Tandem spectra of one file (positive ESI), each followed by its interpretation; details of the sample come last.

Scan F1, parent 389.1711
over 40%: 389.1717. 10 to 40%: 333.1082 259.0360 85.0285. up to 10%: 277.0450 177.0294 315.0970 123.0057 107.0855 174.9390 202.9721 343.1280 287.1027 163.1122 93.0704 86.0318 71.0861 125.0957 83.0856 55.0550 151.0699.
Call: Likely formula C16H31O7P ([M+Na]+, ion C16H31NaO7P+). This scan alone may not settle the call. Observed at 280 s.
Peak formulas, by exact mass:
- 55.0550 C4H7+
- 71.0861 C5H11+
- 83.0856 C6H11+
- 85.0285 C4H5O2+
- 93.0704 C7H9+
- 107.0855 C8H11+
- 123.0057 C4H4NaO3+
- 125.0957 C8H13O+
- 163.1122 C11H15O+
- 177.0294 C4H11NaO4P+
- 202.9721 C4H5NaO6P+
- 277.0450 C8H15NaO7P+
- 287.1027 C11H21NaO5P+
- 315.0970 C12H21NaO6P+
- 333.1082 C12H23NaO7P+
- 343.1280 C14H25NaO6P+
- 389.1717 C16H31NaO7P+ precursor

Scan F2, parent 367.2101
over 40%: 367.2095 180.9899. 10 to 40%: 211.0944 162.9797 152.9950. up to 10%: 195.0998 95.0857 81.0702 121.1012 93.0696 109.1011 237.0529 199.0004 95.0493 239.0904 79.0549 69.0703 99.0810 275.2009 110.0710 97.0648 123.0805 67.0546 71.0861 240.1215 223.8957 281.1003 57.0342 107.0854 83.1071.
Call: Best ion formula, uncertain: C18H32NaO6+. Observed at 282 s.

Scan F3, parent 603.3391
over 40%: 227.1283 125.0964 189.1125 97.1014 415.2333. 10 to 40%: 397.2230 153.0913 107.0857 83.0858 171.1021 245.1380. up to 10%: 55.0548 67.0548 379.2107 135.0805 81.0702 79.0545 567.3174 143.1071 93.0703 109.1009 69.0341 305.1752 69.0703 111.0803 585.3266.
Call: Best ion formula, uncertain: C30H51O12+. Observed at 282 s.
Peak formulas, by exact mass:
- 55.0548 C4H7+
- 67.0548 C5H7+
- 79.0545 C6H7+
- 81.0702 C6H9+
- 83.0858 C6H11+
- 97.1014 C7H13+
- 107.0857 C8H11+
- 125.0964 C8H13O+
- 135.0805 C9H11O+
- 143.1071 C8H15O2+
- 153.0913 C9H13O2+
- 171.1021 C9H15O3+
- 189.1125 C9H17O4+
- 227.1283 C12H19O4+
- 245.1380 C12H21O5+
- 379.2107 C21H31O6+
- 397.2230 C21H33O7+
- 415.2333 C21H35O8+
- 567.3174 C30H47O10+

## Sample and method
Organism or sample type: Homo sapiens
Mass spectrometer: Q Exactive
This injection: time: day 32; material: skin swab; treatment: bacteriophage therapy with antibiotics; clinical group: Staphylococcus aureus device infection; extract: ethanol-water (1:1); method: C18 reverse phase, positive ESI, Q Exactive
Data set: Bacteriophage
Tags: Bacteriophage, Bacteria, Infection, Swabs, Human, metabolomics
Accession: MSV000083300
